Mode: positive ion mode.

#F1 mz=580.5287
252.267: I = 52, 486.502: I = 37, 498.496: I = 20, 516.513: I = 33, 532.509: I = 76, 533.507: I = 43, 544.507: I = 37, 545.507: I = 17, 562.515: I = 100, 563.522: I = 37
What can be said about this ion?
Likely formula C36H69NO4 ([M+H]+, ion C36H70NO4+). Retention time: 494 s.
Peak formulas, by exact mass: 562.515 = C36H68NO3+ (H2O lost); 544.507 = C36H66NO2+ (2 H2O lost); 532.509 = C35H66NO2+ (CH4O2 lost); 516.513 = C35H66NO+ (CH2O2 + H2O lost); 486.502 = C34H64N+ (C2H6O4 lost); 252.267 = C17H34N+

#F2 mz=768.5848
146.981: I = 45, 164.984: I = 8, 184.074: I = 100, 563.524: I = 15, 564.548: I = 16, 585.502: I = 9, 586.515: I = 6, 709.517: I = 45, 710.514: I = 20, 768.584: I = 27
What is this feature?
Tentatively the lipid PC O-36:4 (C44H83NO7P, [M]+). Retention time: 510 s.
Peak formulas, by exact mass: 710.514 = C40H73NO7P+ (C4H10 lost); 709.517 = C41H74O7P+ (C3H9N lost); 564.548 = C40H70N+

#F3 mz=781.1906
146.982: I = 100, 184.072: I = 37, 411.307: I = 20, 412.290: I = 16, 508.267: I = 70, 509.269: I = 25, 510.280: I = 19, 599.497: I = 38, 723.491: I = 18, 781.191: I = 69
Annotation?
Reads as siloxane background ion. A better scan would help confirm this. Retention time: 540 s.

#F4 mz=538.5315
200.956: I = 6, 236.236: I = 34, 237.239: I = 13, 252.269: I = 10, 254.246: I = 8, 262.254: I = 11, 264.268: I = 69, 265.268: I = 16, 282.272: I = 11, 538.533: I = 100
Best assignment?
Candidate ion formulas, none certain: C38H68N+ (score 0.45, explains 43%). Retention time: 543 s.

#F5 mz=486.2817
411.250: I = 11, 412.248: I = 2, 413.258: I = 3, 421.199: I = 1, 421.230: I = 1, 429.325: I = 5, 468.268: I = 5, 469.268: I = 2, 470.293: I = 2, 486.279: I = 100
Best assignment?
Likely formula C26H41NO6 ([M+Na]+, ion C26H41NNaO6+). Class: Steroids and steroid derivatives. This ion alone may not settle the call. Retention time: 531 s.
Peak formulas, by exact mass: 486.279 = C26H41NNaO6+ (precursor); 468.268 = C26H39NNaO5+ (H2O lost); 411.250 = C24H36NaO4+ (C2H5NO2 lost)

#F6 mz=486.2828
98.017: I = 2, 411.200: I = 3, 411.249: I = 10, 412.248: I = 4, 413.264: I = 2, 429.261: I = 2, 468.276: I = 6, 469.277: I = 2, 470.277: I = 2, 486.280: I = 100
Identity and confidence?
Losses from the precursor: H2O to 468.276, C2H5NO2 to 411.249. Candidate ion formulas, none certain: C28H40NO6+ (score 0.78, explains 62%). Under C28H40NO6+: fragments: 468.276 C28H38NO5+, 429.261 C26H37O5+, 413.264 C26H37O4+, 412.248 C25H34NO4+, 411.249 C26H35O4+. Retention time: 499 s.

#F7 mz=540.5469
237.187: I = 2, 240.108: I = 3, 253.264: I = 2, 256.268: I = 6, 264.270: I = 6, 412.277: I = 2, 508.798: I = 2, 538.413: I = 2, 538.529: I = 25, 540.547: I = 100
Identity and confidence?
Reads as inorganic or metal-containing ion. A better scan would help confirm this. Retention time: 553 s.

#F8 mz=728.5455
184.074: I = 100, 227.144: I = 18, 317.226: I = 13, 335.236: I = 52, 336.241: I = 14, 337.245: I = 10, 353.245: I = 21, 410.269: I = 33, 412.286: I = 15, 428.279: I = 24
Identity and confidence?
Candidate ion formulas, none certain: C44H74NO7+ (score 0.15, explains 100%). Retention time: 494 s.

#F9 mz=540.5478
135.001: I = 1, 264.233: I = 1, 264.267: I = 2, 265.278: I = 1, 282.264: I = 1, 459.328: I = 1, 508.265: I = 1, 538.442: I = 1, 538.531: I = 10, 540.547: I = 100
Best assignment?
Reads as inorganic or metal-containing ion. A better scan would help confirm this. Retention time: 556 s.

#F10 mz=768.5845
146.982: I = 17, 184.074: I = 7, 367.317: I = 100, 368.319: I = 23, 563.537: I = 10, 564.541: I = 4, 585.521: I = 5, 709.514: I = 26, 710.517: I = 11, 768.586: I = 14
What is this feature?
Ion formula probably C44H83NO7P+. A better scan would help confirm this. Retention time: 481 s.
Peak formulas, by exact mass: 768.586 = C44H83NO7P+ (precursor); 709.514 = C41H74O7P+ (C3H9N lost); 563.537 = C37H71O3+; 367.317 = C23H43O3+

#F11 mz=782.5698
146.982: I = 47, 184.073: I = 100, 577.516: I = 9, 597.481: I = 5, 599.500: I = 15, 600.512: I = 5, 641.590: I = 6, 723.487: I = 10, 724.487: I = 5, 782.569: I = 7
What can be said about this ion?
Ion formula probably C42H82NNaO8P+. Retention time: 512 s.
Peak formulas, by exact mass: 782.569 = C42H82NNaO8P+ (precursor); 723.487 = C39H73NaO8P+ (C3H9N lost); 641.590 = C41H78NaO3+; 146.982 = C2H5NaO4P+

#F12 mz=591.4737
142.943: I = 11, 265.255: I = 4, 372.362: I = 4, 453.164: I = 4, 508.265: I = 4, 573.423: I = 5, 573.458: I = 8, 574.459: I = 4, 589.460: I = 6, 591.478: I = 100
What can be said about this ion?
Composition C38H64NaO3+; not identified further. This ion alone may not settle the call. Retention time: 547 s.

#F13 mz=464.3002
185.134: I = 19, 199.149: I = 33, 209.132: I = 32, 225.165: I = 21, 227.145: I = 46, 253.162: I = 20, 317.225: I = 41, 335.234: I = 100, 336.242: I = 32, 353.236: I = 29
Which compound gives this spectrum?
Likely formula C26H41NO6 ([M+H]+, ion C26H42NO6+). Retention time: 535 s.
Peak formulas, by exact mass: 335.234 = C24H31O+; 317.225 = C24H29+; 253.162 = C11H25O6+; 225.165 = C17H21+; 209.132 = C16H17+; 199.149 = C15H19+; 185.134 = C14H17+
Candidates for C26H41NO6 [M+H]+, with the chance of each: 7-oxo-glycodeoxycholate, CC(CCC(=O)NCC(=O)O)C1CCC2C3C(=O)CC4CC(O)CCC4(C)C3CC(O)C12C 0.49; not listed 0.51

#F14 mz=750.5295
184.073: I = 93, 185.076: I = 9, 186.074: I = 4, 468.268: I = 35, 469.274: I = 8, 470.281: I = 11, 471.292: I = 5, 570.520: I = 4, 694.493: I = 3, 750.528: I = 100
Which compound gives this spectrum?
Likely formula C39H76NO10P ([M+H]+, ion C39H77NO10P+). Class: Glycerophospholipids. Retention time: 494 s.
Peak formulas, by exact mass: 750.528 = C39H77NO10P+ (precursor); 468.268 = C21H43NO8P+; 186.074 = C8H12NO4+; 184.073 = C5H15NO4P+

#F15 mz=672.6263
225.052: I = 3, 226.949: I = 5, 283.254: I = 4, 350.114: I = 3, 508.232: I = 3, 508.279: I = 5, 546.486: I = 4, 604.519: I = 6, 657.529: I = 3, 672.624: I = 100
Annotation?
Composition C42H83NNaO3+; not identified further. This ion alone may not settle the call. Retention time: 556 s.

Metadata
Source given for the study: animalia
Mass spectrometer: maXis
Preparation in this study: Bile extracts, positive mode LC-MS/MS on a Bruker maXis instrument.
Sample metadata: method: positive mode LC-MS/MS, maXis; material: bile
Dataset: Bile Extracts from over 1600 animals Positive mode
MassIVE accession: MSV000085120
